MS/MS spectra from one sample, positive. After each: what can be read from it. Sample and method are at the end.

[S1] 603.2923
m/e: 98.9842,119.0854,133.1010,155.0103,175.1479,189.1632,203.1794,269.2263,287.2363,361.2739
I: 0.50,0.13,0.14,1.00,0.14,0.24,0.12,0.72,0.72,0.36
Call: Best ion formula, uncertain: C29H48O11P+. (p = 0.69). RT = 5.9 min.
Fragment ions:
98.9842 = H4O4P+
119.0854 = C9H11+
133.1010 = C10H13+
155.0103 = C3H8O5P+
175.1479 = C13H19+
189.1632 = C14H21+
203.1794 = C15H23+
269.2263 = C20H29+
287.2363 = C20H31O+
361.2739 = C23H37O3+

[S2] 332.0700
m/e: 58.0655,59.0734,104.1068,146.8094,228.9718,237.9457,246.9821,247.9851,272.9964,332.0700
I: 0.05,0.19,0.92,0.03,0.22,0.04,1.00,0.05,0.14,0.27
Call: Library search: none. Formula: undetermined. Mass differences fit C3H9N to 272.9964. Fragments with one fitting formula: 104.1068 C5H14NO+, 58.0655 C3H8N+. Commonly read as 104.1068 (choline), though other structures fit. RT = 6.0 min

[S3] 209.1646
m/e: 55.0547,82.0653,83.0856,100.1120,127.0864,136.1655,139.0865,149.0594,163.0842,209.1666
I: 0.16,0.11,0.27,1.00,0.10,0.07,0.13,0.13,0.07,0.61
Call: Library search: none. Formula candidates: C12H21N2O+ 0.89. Under C12H21N2O+: peaks explained: 139.0865 C7H11N2O+, 127.0864 C6H11N2O+, 100.1120 C6H14N+, 83.0856 C6H11+, 82.0653 C5H8N+, 55.0547 C4H7+. RT = 1.2 min

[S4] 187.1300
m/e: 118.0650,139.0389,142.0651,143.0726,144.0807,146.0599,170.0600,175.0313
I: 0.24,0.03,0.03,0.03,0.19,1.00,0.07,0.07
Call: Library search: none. Formula: undetermined. RT = 1.3 min

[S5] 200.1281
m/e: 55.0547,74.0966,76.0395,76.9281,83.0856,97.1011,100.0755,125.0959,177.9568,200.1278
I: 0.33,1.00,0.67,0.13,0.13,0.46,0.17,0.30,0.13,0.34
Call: Best ion formula, uncertain: C10H18NO3+. The call may need more than this one scan. (p = 0.84). RT = 3.5 min.
Fragment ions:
55.0547 = C4H7+ (C6H11NO3 lost)
74.0966 = C4H12N+ (C6H6O3 lost)
76.0395 = C2H6NO2+ (C8H12O lost)
83.0856 = C6H11+ (C4H7NO3 lost)
97.1011 = C7H13+ (C3H5NO3 lost)
100.0755 = C5H10NO+ (C5H8O2 lost)
125.0959 = C8H13O+ (C2H5NO2 lost)
200.1278 = C10H18NO3+ precursor

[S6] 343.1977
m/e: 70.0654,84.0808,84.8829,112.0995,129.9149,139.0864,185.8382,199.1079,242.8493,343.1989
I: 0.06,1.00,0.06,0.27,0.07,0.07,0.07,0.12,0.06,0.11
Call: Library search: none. Formula: undetermined. Fragments with one fitting formula: 139.0864 C7H11N2O+, 84.0808 C5H10N+, 70.0654 C4H8N+. Commonly read as 84.0808 (lysine or pipecolate immonium), though other structures fit. RT = 1.7 min

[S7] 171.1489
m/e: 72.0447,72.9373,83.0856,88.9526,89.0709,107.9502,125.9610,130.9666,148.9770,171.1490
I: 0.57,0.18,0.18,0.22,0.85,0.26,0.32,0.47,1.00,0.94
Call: Best ion formula, uncertain: C9H19N2O+. RT = 3.6 min

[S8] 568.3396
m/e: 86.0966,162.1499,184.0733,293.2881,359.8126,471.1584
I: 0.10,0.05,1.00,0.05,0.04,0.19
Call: Probably LPC 22:6, C30H50NO7P, as [M+H]+. (p = 0.77). RT = 6.0 min.
Fragment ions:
86.0966 = C5H12N+
184.0733 = C5H15NO4P+

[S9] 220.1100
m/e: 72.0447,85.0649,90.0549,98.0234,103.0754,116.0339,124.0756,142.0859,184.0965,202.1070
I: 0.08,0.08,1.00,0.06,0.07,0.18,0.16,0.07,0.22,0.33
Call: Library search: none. Formula: undetermined. Fragments with one fitting formula: 142.0859 C7H12NO2+, 103.0754 C5H11O2+, 90.0549 C3H8NO2+, 85.0649 C5H9O+, 72.0447 C3H6NO+. RT = 0.6 min

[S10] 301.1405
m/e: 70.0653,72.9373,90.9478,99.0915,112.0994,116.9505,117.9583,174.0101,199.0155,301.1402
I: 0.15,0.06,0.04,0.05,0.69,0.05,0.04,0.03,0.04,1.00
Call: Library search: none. Formula candidates: C14H17N6O2+ 0.59. If right, neutral C14H16N6O2, [M+H]+. Under C14H17N6O2+: assigned ions: 99.0915 C5H11N2+, 70.0653 C4H8N+. RT = 4.3 min

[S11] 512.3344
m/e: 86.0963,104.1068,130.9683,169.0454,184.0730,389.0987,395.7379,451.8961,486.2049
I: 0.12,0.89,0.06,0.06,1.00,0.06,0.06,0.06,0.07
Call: A weak lead: LPC 16:0;O, C24H50NO8P, [M+H]+. (p = 0.96). RT = 4.8 min.
Fragment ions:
86.0963 = C5H12N+
104.1068 = C5H14NO+
184.0730 = C5H15NO4P+

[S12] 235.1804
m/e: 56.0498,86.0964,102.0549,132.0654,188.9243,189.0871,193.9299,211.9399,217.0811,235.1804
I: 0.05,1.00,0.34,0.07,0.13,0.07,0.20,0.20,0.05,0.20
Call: Best ion formula, uncertain: C14H23N2O+. The call may need more than this one scan. (p = 0.82). RT = 2.3 min.
Fragment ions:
56.0498 = C3H6N+ (C11H17NO lost)
86.0964 = C5H12N+ (C9H11NO lost)
235.1804 = C14H23N2O+ precursor

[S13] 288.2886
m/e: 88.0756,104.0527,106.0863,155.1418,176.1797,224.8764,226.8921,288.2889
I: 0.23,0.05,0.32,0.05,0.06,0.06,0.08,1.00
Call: Best ion formula, uncertain: C17H38NO2+. (p = 0.61). RT = 5.3 min

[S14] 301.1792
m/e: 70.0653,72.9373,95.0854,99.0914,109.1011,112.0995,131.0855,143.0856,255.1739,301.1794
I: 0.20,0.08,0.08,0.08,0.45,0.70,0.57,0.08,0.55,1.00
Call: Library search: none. Formula: undetermined. Mass differences fit CH2O2 to 255.1739. Fragments with one fitting formula: 143.0856 C11H11+, 131.0855 C10H11+, 109.1011 C8H13+, 99.0914 C5H11N2+, 95.0854 C7H11+, 70.0653 C4H8N+. Commonly read as 70.0653 (proline immonium), though other structures fit. RT = 5.4 min

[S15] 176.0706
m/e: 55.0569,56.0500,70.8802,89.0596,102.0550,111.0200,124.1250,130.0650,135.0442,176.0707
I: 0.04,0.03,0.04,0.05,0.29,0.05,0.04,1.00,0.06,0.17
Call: [M+H]+ of C10H9NO2; best candidate, uncertain: Indole-3-acetic acid, O=C(O)Cc1c[nH]c2ccccc12. Class: Indoles and derivatives. (p = 0.58). RT = 3.2 min.
Possible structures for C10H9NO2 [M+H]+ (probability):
Indole-3-acetic acid, O=C(O)Cc1c[nH]c2ccccc12 0.58
something else 0.42
Fragment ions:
130.0650 = C9H8N+ (CH2O2 lost)
135.0442 = C8H7O2+ (C2H3N lost)
176.0707 = C10H10NO2+ precursor

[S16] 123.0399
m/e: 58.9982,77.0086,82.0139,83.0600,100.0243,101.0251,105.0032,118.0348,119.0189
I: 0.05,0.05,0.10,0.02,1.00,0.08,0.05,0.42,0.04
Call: Likely magnesium adduct ion: MgC4H7N2O+. (p = 0.89). RT = 0.2 min

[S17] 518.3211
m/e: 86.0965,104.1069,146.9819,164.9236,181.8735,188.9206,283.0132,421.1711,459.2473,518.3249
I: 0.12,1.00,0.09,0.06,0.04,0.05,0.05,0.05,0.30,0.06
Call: Probably LPC 16:0, C24H50NO7P, as [M+Na]+. (p = 0.71). RT = 6.2 min.
Fragment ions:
86.0965 = C5H12N+
104.1069 = C5H14NO+
146.9819 = C2H5NaO4P+
459.2473 = C21H41NaO7P+ (C3H9N lost)
518.3249 = C24H50NNaO7P+ precursor

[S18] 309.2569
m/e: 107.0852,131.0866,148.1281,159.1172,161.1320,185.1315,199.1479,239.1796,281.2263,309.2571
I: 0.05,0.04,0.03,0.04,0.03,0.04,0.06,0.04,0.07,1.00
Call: Best ion formula, uncertain: C23H33+. (p = 0.66). RT = 5.1 min.
Fragment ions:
107.0852 = C8H11+
159.1172 = C12H15+ (C11H18 lost)
161.1320 = C12H17+ (C11H16 lost)
185.1315 = C14H17+ (C9H16 lost)
199.1479 = C15H19+ (C8H14 lost)
239.1796 = C18H23+ (C5H10 lost)
281.2263 = C21H29+ (C2H4 lost)
309.2571 = C23H33+ precursor

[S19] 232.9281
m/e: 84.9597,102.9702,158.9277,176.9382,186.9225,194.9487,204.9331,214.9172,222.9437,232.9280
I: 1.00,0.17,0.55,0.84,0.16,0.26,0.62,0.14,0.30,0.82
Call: Likely inorganic or metal-containing ion. (p = 0.80). RT = 0.2 min

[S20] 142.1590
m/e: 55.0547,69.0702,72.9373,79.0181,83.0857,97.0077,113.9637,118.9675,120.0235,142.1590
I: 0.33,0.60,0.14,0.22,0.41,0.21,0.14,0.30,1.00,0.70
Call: The ion is C9H20N+. Much of the strong signal is not assigned to this ion. RT = 4.4 min

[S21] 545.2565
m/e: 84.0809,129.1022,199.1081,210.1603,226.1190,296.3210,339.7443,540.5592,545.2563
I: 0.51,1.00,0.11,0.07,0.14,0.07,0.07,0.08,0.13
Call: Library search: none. Formula: undetermined. Fragments with one fitting formula: 129.1022 C6H13N2O+, 84.0809 C5H10N+. Commonly read as 84.0809 (lysine or pipecolate immonium), though other structures fit. RT = 2.2 min

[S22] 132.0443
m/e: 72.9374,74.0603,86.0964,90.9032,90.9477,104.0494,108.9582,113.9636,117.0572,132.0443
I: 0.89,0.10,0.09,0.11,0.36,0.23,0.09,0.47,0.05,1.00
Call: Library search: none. Formula: undetermined. Mass differences fit CO to 104.0494. Fragments with one fitting formula: 104.0494 C7H6N+. RT = 1.1 min

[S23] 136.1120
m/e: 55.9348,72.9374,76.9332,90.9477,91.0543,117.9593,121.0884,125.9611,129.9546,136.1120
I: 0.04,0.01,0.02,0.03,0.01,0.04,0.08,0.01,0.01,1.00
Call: Best ion formula, uncertain: C9H14N+. RT = 0.1 min

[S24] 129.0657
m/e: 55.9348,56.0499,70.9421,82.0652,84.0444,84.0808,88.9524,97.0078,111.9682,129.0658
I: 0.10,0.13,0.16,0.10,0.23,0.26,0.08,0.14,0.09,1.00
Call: The ion is C5H9N2O2+. RT = 0.8 min

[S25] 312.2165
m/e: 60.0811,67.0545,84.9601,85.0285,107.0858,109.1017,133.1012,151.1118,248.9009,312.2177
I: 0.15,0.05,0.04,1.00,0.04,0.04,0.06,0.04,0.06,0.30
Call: Best ion formula, uncertain: C17H30NO4+. (p = 0.63). RT = 4.0 min.
Fragment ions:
60.0811 = C3H10N+
67.0545 = C5H7+
85.0285 = C4H5O2+
109.1017 = C8H13+
133.1012 = C10H13+ (C7H17NO4 lost)
151.1118 = C10H15O+ (C7H15NO3 lost)
312.2177 = C17H30NO4+ precursor

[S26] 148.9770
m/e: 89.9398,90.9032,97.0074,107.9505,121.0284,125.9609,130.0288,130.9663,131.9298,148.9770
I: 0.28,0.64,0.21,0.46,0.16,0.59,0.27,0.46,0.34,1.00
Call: Likely inorganic or metal-containing ion. (p = 0.80). RT = 1.8 min

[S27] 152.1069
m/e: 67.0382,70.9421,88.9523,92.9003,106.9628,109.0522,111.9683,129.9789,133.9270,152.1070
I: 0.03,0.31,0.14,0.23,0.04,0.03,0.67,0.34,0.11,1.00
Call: Likely inorganic or metal-containing ion. (p = 0.80). RT = 1.6 min

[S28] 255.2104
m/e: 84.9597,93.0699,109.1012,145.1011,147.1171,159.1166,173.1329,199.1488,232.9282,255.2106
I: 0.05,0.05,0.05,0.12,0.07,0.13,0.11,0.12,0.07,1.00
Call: The ion is C19H27+. Class: Steroids and steroid derivatives. (p = 1.00). RT = 5.1 min.
Possible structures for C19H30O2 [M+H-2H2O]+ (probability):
4-Androstenediol, CC12CCC(O)C=C1CCC1C2CCC2(C)C(O)CCC12 0.30
CC12C=CCC1C1C(O)CC3CC(O)CCC3(C)C1CC2 0.11
something else 0.59
Fragment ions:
93.0699 = C7H9+ (C12H18 lost)
109.1012 = C8H13+ (C11H14 lost)
145.1011 = C11H13+ (C8H14 lost)
147.1171 = C11H15+ (C8H12 lost)
159.1166 = C12H15+ (C7H12 lost)
173.1329 = C13H17+ (C6H10 lost)
199.1488 = C15H19+ (C4H8 lost)
255.2106 = C19H27+ precursor

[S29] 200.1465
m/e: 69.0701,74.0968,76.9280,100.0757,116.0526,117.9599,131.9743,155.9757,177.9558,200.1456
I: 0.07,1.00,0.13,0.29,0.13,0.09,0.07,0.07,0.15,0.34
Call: Best ion formula, uncertain: C11H22NS+. The call may need more than this one scan. (p = 0.83). RT = 4.4 min.
Fragment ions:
69.0701 = C5H9+ (C6H13NS lost)
74.0968 = C4H12N+ (C7H10S lost)
116.0526 = C5H10NS+ (C6H12 lost)
200.1456 = C11H22NS+ precursor

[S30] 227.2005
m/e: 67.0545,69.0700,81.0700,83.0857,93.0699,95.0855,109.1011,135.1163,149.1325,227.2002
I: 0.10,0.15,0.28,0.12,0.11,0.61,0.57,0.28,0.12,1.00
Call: Likely formula C14H26O2 ([M+H]+, ion C14H27O2+). (p = 0.90). RT = 5.8 min.
Possible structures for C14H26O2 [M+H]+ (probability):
oxacyclopentadecan-8-one, O=C1CCCCCCCOCCCCCC1 0.06
14-hydroxytetradec-9-en-2-one, CC(=O)CCCCCCC=CCCCCO 0.05
tetradeca-5,9-diene-1,14-diol, OCCCCC=CCCC=CCCCCO 0.04
something else 0.85
Fragment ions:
67.0545 = C5H7+ (C9H20O2 lost)
69.0700 = C5H9+ (C9H18O2 lost)
81.0700 = C6H9+ (C8H18O2 lost)
83.0857 = C6H11+ (C8H16O2 lost)
93.0699 = C7H9+ (C7H18O2 lost)
95.0855 = C7H11+ (C7H16O2 lost)
109.1011 = C8H13+ (C6H14O2 lost)
149.1325 = C11H17+ (C3H10O2 lost)
227.2002 = C14H27O2+ precursor

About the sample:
Source: Rattus norvegicus
Mass spectrometer: Q Exactive
Preparation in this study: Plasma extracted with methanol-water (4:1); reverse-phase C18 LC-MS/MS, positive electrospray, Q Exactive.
Strain: Sprague-Dawley
Method: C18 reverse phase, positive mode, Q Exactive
Time: day 60
Treatment: prebiotic diet
Material: blood plasma
Extract: methanol-water (4:1)
Latitude and longitude as deposited: 40.10 N, 102.50 W
Light cycle: normal light-dark
Study: ONR Primary - Rat - plasma
Accession: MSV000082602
